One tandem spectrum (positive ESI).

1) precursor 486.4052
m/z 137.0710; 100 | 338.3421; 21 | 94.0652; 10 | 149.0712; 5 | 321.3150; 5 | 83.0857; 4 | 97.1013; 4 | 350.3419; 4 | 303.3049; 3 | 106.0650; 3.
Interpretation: Best ion formula, uncertain: C30H52N3O2+. Confidence 0.55. Retention 12.7 min.
Peaks:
- m/z 94.0652 C6H8N+
- m/z 137.0710 C7H9N2O+
- m/z 149.0712 C8H9N2O+
- m/z 321.3150 C22H41O+
- m/z 338.3421 C22H44NO+

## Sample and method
Source given for the study: environmental samples
MS platform: Q Exactive
Preparation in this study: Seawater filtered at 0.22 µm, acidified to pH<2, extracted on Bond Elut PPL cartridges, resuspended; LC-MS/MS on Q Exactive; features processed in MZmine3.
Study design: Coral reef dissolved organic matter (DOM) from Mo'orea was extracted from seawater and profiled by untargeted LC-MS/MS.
Method: Q Exactive LC-MS/MS, PPL extract
Material: seawater DOM (PPL extract)
Setting: coral reef, Mo'orea
Data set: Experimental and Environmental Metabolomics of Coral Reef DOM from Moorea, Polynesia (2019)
